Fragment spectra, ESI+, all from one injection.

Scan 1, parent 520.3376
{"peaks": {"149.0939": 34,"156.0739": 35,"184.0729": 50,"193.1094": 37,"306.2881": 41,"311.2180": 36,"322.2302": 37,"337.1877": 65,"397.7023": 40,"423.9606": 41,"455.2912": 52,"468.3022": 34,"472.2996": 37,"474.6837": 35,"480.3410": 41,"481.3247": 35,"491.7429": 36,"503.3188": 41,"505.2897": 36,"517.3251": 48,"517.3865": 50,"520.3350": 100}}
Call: Ion formula probably C26H51NO7P+. A better scan would help confirm this. tR 1974 s.

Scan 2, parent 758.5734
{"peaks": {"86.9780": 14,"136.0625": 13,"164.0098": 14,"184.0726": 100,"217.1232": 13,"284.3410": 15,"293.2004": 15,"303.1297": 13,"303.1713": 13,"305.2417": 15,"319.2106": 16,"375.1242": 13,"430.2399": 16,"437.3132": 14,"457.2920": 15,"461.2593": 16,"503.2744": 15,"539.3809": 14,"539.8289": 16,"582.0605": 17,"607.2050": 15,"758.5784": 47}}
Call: Ion formula probably C42H81NO8P+. tR 2022 s.

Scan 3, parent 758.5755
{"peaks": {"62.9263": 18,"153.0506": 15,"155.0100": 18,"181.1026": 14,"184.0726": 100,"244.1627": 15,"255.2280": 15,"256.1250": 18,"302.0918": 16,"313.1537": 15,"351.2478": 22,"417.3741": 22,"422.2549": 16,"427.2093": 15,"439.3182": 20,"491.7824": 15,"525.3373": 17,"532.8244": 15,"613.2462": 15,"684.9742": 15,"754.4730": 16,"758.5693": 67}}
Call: Ion formula probably C42H81NO8P+. tR 2086 s.

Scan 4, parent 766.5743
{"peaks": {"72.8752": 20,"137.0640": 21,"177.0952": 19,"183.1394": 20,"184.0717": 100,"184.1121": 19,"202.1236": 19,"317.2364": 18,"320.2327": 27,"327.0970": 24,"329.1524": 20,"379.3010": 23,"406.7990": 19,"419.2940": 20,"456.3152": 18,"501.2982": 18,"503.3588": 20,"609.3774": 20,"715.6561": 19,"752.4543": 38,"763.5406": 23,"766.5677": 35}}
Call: Ion formula probably C44H81NO7P+. Class: Glycerophospholipids. tR 2112 s.
Assigned peaks: 183.1394 = C11H19O2+ | 184.0717 = C5H15NO4P+ | 184.1121 = C13H14N+ | 202.1236 = C13H16NO+ | 320.2327 = C16H35NO3P+ | 327.0970 = C15H20O6P+ | 379.3010 = C27H39O+ | 501.2982 = C26H46O7P+ | 766.5677 = C44H81NO7P+ (precursor)

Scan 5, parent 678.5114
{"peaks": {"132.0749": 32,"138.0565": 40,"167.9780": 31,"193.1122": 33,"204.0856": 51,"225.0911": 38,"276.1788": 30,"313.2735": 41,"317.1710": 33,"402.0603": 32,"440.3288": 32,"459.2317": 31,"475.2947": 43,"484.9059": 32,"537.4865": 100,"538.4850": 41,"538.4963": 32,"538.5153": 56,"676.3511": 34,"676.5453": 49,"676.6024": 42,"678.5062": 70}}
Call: Tentatively the lipid PE 31:0 (C36H72NO8P, [M+H]+). tR 2132 s.
Assigned peaks: 138.0565 = C7H8NO2+ | 204.0856 = C8H14NO5+ | 225.0911 = C15H13O2+ | 276.1788 = C13H26NO5+ | 313.2735 = C19H37O3+ | 317.1710 = C12H30O7P+ | 537.4865 = C34H65O4+ | 538.4850 = C33H64NO4+ | 678.5062 = C36H73NO8P+ (precursor)

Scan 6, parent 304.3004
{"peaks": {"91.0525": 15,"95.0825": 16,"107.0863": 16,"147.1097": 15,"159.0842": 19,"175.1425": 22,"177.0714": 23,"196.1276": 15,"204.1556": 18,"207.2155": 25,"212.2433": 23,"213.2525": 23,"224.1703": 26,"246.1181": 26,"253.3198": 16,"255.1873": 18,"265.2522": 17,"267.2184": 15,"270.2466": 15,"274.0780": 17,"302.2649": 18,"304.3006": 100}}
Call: Ion formula probably C21H38N+. Much of the strong signal is not assigned to this ion. tR 2186 s.

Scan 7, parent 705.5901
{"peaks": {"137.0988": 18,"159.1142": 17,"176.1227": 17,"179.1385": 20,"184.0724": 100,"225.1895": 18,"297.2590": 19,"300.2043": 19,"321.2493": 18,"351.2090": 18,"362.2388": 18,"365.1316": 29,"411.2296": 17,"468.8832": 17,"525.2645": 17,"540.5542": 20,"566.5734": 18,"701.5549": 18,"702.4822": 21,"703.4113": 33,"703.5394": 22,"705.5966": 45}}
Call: Ion C39H82N2O6P+, likely [M+H]+ of C39H81N2O6P; structure open. tR 2188 s.

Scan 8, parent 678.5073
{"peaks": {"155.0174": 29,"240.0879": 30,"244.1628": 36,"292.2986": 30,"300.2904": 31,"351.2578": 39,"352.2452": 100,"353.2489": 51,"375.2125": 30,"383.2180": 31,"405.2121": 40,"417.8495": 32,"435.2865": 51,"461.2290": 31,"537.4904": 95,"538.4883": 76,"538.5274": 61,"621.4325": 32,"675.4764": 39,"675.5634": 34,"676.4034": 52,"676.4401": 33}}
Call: Ion formula probably C36H73NO8P+. Class: Glycerophospholipids. tR 2195 s.
Assigned peaks: 240.0879 = C11H14NO5+ | 292.2986 = C20H38N+ | 300.2904 = C18H38NO2+ | 353.2489 = C24H33O2+ | 375.2125 = C15H36O8P+ | 383.2180 = C17H36O7P+ | 435.2865 = C22H44O6P+ | 537.4904 = C34H65O4+

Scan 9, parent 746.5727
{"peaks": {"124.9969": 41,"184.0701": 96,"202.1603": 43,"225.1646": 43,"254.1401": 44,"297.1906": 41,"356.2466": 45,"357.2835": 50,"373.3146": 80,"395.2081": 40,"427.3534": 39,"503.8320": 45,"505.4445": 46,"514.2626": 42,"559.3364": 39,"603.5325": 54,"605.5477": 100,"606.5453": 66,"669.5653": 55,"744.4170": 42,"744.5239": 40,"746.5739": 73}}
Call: Ion formula probably C41H81NO8P+. tR 2220 s.

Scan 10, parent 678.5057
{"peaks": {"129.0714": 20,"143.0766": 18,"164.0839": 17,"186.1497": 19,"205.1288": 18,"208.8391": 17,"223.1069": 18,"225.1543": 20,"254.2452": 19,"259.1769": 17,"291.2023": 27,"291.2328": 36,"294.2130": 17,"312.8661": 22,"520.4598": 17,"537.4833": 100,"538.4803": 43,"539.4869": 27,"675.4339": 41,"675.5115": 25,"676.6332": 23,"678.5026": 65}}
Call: Ion formula probably C36H73NO8P+. tR 2230 s.

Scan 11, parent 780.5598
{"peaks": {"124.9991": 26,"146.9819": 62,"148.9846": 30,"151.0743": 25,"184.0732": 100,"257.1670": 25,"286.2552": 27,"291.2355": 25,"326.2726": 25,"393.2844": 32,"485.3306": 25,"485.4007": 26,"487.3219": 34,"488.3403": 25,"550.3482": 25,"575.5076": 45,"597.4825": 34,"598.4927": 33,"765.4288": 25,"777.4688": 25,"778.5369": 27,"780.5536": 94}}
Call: Tentatively the lipid PC 36:5 (C44H78NO8P, [M+H]+). tR 2237 s.
Assigned peaks: 124.9991 = C2H6O4P+ | 151.0743 = C9H11O2+ | 184.0732 = C5H15NO4P+ | 286.2552 = C20H32N+ | 485.3306 = C30H45O5+ | 485.4007 = C32H53O3+ | 488.3403 = C29H46NO5+ | 550.3482 = C27H53NO8P+ | 575.5076 = C37H67O4+ | 780.5536 = C44H79NO8P+ (precursor)

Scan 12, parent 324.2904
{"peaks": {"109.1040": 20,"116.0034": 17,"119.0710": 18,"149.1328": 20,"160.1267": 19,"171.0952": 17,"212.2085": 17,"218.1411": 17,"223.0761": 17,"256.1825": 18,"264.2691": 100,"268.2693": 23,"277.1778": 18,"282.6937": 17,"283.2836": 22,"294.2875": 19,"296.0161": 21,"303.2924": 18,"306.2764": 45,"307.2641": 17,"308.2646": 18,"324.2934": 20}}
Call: Ion formula C20H38NO2+; adduct and structure open. Much of the strong signal is not assigned to this ion. tR 2265 s.

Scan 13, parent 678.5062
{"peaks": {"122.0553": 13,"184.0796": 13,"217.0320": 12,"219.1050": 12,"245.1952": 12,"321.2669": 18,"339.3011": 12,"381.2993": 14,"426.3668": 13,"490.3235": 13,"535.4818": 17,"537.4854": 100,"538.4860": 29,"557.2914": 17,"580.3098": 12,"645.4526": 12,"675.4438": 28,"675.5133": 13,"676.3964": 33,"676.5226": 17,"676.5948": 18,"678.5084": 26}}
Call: Ion formula probably C36H73NO8P+. Much of the strong signal is not assigned to this ion. tR 2321 s.

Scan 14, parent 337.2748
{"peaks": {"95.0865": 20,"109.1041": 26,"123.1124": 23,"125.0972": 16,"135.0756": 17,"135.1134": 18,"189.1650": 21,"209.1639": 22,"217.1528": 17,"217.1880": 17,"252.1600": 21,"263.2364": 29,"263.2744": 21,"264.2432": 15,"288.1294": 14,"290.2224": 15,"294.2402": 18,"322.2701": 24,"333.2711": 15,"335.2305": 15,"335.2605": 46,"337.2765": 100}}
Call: Ion formula probably C21H37O3+. tR 2369 s.

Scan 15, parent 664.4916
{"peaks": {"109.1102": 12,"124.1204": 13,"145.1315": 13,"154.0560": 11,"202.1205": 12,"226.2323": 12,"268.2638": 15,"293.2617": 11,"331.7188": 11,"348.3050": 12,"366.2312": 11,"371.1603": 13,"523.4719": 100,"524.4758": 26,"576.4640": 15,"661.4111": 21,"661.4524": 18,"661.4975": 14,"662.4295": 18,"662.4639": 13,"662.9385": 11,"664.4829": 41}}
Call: Probably PE 30:0, C35H70NO8P, as [M+H]+. tR 2386 s.

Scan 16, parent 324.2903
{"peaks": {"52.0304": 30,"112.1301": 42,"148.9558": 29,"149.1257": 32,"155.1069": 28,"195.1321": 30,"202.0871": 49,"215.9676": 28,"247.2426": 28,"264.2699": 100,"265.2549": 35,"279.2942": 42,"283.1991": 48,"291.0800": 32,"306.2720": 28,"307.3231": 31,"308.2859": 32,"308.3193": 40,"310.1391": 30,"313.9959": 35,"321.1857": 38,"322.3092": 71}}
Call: Ion formula probably C20H38NO2+. Much of the strong signal is not assigned to this ion. tR 2423 s.

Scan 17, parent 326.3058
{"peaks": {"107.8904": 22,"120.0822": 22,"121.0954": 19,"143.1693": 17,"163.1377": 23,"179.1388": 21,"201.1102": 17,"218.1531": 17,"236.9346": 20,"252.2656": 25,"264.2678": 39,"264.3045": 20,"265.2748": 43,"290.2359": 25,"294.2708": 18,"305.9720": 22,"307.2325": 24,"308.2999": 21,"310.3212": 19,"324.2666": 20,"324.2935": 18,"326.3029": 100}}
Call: Ion formula probably C20H40NO2+. Much of the strong signal is not assigned to this ion. tR 2424 s.

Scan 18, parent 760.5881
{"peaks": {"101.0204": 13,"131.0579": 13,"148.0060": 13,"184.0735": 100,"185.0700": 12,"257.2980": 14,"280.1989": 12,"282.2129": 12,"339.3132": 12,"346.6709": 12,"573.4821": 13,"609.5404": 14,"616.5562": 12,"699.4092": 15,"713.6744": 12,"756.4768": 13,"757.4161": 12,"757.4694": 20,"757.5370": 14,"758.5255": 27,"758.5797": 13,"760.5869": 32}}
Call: Probably PC 34:1, C42H82NO8P, as [M+H]+. tR 2483 s.

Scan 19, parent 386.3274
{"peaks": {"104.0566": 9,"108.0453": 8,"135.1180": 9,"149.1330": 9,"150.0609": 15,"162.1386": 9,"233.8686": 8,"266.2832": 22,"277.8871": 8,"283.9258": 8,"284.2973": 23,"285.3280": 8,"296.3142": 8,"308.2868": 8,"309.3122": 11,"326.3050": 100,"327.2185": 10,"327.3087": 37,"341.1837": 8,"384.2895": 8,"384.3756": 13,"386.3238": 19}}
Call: Ion formula probably C22H44NO4+. tR 2506 s.
Assigned peaks: 108.0453 = C6H6NO+ | 135.1180 = C10H15+ | 149.1330 = C11H17+ | 266.2832 = C18H36N+ | 284.2973 = C18H38NO+ | 309.3122 = C21H41O+ (CH3NO3 lost) | 326.3050 = C20H40NO2+ (C2H4O2 lost) | 386.3238 = C22H44NO4+ (precursor)

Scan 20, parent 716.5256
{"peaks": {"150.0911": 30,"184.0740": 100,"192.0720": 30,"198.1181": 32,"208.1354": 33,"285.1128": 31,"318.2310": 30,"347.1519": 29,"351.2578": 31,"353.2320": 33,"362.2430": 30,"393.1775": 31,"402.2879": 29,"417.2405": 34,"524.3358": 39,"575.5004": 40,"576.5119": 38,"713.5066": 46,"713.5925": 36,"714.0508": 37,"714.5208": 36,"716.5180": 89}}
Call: Ion formula probably C39H75NO8P+. tR 2553 s.
Assigned peaks: 150.0911 = C9H12NO+ | 285.1128 = C17H17O4+ | 353.2320 = C20H33O5+ | 362.2430 = C18H37NO4P+ | 417.2405 = C21H38O6P+ | 524.3358 = C25H51NO8P+ | 575.5004 = C37H67O4+ | 576.5119 = C33H71NO4P+ | 716.5180 = C39H75NO8P+ (precursor)

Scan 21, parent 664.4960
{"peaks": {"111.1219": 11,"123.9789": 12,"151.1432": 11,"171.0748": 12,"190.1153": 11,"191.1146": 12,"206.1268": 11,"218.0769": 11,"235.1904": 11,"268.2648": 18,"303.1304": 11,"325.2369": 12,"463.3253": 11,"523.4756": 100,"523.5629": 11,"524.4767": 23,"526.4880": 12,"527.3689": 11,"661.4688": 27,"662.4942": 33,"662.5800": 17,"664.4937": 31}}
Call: Tentatively the lipid PE 30:0 (C35H70NO8P, [M+H]+). tR 2614 s.
Assigned peaks: 123.9789 = CH3NO4P+ | 218.0769 = C5H17NO6P+ | 235.1904 = C12H27O4+ | 268.2648 = C17H34NO+ | 325.2369 = C19H33O4+ | 523.4756 = C33H63O4+ | 527.3689 = C26H56O8P+ | 664.4937 = C35H71NO8P+ (precursor)

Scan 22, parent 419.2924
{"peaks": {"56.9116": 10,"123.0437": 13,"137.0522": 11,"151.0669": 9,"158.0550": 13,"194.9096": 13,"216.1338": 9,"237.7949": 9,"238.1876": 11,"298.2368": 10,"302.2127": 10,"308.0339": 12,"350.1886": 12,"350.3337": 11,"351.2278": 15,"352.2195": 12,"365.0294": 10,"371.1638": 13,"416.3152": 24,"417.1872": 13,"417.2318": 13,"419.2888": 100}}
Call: Ion formula probably C24H39N2O4+. tR 2617 s.

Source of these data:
Sample origin: Mus musculus
Instrument: maXis
Run details: material: feces
Dataset: Autism MIA mouse model 20140808
MassIVE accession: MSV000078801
